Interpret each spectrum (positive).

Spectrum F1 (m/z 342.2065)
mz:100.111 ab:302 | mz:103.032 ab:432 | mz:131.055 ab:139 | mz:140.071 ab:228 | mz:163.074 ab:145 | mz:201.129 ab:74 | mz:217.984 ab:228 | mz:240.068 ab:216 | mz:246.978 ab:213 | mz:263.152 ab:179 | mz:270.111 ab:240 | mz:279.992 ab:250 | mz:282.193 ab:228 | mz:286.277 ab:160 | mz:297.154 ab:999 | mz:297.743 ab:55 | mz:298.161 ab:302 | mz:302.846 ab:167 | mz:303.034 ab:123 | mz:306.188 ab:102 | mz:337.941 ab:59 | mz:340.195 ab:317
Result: Mass differences fit 2 H2O to 306.188. Small ions: 100.111 C6H14N+. Retention 2.1 min.

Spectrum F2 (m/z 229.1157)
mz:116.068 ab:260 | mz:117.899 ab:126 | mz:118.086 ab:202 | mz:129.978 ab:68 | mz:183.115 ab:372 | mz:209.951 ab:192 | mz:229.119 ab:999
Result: The ion is C10H17N2O4+. A better scan would help confirm this. Retention 1.1 min.

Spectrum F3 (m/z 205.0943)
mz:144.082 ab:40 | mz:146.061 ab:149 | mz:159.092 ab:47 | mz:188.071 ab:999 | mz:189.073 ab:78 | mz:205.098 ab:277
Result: Likely Tryptophan, NC(Cc1c[nH]c2ccccc12)C(=O)O (C11H12N2O2, [M+H]+). Estimated probability 0.84. Retention 1.1 min.
Ranked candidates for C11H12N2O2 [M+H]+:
- Tryptophan, NC(Cc1c[nH]c2ccccc12)C(=O)O (0.84)
- not listed (0.16)
Annotated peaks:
- 205.098: C11H13N2O2+ precursor
- 188.071: C11H10NO2+
- 159.092: C10H11N2+ tryptophan immonium
- 146.061: C9H8NO+
- 144.082: C10H10N+

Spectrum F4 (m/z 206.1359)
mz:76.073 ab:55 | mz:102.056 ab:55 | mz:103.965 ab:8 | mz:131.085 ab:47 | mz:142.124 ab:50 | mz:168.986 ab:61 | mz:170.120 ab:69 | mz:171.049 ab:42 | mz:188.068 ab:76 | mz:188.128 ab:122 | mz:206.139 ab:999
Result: The ion is C9H20NO4+. A better scan would help confirm this. Retention 1.8 min.

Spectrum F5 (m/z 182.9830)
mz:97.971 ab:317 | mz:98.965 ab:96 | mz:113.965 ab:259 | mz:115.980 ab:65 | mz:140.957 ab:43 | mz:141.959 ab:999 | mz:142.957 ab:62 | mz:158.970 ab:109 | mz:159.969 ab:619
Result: Reads as inorganic or metal-containing ion. Estimated probability 0.80. Retention 1.9 min.

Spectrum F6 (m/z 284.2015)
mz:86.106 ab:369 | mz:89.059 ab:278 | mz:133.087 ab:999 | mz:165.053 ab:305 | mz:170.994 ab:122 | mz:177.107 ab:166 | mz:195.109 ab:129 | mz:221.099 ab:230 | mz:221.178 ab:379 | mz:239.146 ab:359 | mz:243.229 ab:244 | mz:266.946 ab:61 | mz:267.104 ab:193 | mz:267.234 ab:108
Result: Mass differences fit C2H7N to 239.146. Retention 1.9 min.

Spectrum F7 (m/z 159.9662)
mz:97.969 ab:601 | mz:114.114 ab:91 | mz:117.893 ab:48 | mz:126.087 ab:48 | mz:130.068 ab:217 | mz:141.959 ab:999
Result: Reads as inorganic or metal-containing ion. A better scan would help confirm this. Estimated probability 0.76. Retention 1.4 min.

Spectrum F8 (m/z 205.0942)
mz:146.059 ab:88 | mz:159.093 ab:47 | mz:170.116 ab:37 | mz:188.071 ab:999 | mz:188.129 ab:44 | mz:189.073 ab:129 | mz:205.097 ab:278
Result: C11H13N2O2+; most likely C11H12N2O2 as [M+H]+. No structure assigned. Estimated probability 0.82. Retention 1.1 min.
Ranked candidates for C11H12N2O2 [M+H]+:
- 2-(1H-indol-3-ylmethylamino)acetic acid, O=C(O)CNCc1c[nH]c2ccccc12 (0.13)
- Tryptophan, NC(Cc1c[nH]c2ccccc12)C(=O)O (0.05)
- not listed (0.82)
Annotated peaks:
- 205.097: C11H13N2O2+ precursor
- 188.071: C11H10NO2+
- 159.093: C10H11N2+
- 146.059: C9H8NO+

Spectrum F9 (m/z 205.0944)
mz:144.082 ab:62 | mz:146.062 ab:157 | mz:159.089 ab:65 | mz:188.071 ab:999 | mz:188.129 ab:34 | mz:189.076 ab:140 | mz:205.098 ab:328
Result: Likely Tryptophan, NC(Cc1c[nH]c2ccccc12)C(=O)O (C11H12N2O2, [M+H]+). A better scan would help confirm this. Estimated probability 0.81. Retention 1.2 min.
Ranked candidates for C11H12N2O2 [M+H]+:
- Tryptophan, NC(Cc1c[nH]c2ccccc12)C(=O)O (0.81)
- not listed (0.19)
Annotated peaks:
- 205.098: C11H13N2O2+ precursor
- 188.071: C11H10NO2+
- 144.082: C10H10N+

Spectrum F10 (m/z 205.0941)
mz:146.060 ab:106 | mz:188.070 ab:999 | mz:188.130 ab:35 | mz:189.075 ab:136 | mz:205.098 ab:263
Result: C11H13N2O2+; most likely C11H12N2O2 as [M+H]+. No structure assigned. Estimated probability 0.82. Retention 1.3 min.
Ranked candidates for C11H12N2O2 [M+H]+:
- 2-(1H-indol-3-ylmethylamino)acetic acid, O=C(O)CNCc1c[nH]c2ccccc12 (0.13)
- Tryptophan, NC(Cc1c[nH]c2ccccc12)C(=O)O (0.05)
- not listed (0.82)
Annotated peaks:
- 205.098: C11H13N2O2+ precursor
- 188.070: C11H10NO2+
- 146.060: C9H8NO+

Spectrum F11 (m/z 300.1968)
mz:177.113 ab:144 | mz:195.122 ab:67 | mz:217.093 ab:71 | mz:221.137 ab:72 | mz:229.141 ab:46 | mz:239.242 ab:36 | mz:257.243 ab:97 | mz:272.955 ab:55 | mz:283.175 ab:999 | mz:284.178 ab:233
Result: Ion formula probably C19H26NO2+. Retention 2.0 min.

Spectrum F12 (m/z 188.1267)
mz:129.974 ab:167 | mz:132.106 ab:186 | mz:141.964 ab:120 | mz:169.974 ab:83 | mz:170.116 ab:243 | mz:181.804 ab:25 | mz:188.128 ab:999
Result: Ion formula probably C9H18NO3+. A better scan would help confirm this. Retention 1.0 min.

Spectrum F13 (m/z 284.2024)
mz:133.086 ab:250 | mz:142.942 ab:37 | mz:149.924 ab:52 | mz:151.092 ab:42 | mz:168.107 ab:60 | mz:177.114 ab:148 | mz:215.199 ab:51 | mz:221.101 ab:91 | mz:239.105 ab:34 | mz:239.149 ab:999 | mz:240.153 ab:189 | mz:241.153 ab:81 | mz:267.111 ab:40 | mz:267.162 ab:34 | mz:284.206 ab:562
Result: Candidate ion formulas, none certain: C16H30NOS+, score 0.09. Retention 1.9 min.

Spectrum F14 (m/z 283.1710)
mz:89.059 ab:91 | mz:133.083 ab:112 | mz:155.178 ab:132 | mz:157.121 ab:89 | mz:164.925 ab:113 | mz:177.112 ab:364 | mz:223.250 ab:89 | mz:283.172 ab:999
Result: Small ions: 155.178 C11H23+, 89.059 C4H9O2+. Commonly read as 89.059 (polyethylene glycol unit), though other structures fit. Retention 2.0 min.

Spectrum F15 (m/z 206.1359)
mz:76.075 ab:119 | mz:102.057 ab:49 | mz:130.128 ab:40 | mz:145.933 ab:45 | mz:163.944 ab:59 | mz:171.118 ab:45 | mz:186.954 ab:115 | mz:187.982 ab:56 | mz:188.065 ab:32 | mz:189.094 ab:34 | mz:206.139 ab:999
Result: The ion is C9H20NO4+. A better scan would help confirm this. Retention 1.7 min.

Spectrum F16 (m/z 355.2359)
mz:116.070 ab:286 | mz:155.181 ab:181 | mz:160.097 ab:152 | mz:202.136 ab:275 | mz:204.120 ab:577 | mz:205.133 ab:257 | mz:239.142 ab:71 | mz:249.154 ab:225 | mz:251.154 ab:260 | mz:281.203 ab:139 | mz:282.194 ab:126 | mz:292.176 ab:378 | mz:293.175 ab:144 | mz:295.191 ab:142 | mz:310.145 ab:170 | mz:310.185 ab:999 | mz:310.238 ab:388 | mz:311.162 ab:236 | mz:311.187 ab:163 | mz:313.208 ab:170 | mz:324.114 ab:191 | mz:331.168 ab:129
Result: Small ions: 155.181 C11H23+, 116.070 C5H10NO2+. Retention 2.1 min.

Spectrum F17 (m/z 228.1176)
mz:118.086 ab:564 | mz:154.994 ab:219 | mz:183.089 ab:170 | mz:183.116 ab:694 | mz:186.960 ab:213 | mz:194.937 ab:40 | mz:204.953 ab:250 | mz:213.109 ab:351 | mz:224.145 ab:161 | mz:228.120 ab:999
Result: Ion formula probably C9H19NNaO4+. Another ion of the same compound would help confirm this. Retention 1.6 min.

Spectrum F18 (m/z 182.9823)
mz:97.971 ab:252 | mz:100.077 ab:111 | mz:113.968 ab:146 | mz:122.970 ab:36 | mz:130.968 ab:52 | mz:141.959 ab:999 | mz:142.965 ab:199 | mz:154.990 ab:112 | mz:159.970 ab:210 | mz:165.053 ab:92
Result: Reads as inorganic or metal-containing ion. Estimated probability 0.80. Retention 1.9 min.

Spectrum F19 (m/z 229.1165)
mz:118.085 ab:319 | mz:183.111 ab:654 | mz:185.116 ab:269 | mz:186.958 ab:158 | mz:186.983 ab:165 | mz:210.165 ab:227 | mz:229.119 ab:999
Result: C10H17N2O4+; most likely C10H16N2O4 as [M+H]+. No structure assigned. A better scan would help confirm this. Estimated probability 0.81. Retention 1.4 min.
Annotated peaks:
- 229.119: C10H17N2O4+ precursor
- 183.111: C9H15N2O2+
- 118.085: C5H12NO2+

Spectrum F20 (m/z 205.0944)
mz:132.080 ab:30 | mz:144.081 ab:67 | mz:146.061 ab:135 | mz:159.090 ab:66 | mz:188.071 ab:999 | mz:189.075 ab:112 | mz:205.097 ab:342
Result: Likely Tryptophan, NC(Cc1c[nH]c2ccccc12)C(=O)O (C11H12N2O2, [M+H]+). Estimated probability 0.83. Retention 1.5 min.
Ranked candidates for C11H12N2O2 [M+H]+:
- Tryptophan, NC(Cc1c[nH]c2ccccc12)C(=O)O (0.83)
- not listed (0.17)
Annotated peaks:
- 205.097: C11H13N2O2+ precursor
- 188.071: C11H10NO2+
- 159.090: C10H11N2+ tryptophan immonium
- 146.061: C9H8NO+
- 144.081: C10H10N+

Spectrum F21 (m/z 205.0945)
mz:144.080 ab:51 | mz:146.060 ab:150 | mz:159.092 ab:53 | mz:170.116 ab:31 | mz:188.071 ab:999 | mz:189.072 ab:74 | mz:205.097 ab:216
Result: Likely Tryptophan, NC(Cc1c[nH]c2ccccc12)C(=O)O (C11H12N2O2, [M+H]+). Estimated probability 0.83. Retention 1.3 min.
Ranked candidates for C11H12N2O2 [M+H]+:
- Tryptophan, NC(Cc1c[nH]c2ccccc12)C(=O)O (0.83)
- not listed (0.17)
Annotated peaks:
- 205.097: C11H13N2O2+ precursor
- 188.071: C11H10NO2+
- 159.092: C10H11N2+ tryptophan immonium
- 146.060: C9H8NO+
- 144.080: C10H10N+

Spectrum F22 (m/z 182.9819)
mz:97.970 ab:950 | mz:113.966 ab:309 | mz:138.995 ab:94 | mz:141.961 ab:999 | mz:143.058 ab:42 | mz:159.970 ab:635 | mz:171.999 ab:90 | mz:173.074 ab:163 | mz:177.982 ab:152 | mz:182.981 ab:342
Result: Reads as inorganic or metal-containing ion. Estimated probability 0.80. Retention 0.8 min.

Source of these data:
Organism: Homo sapiens
Instrument: maXis
Preparation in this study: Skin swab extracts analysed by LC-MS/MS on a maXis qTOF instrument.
Material: skin swab extract
Project: skin swabs
MassIVE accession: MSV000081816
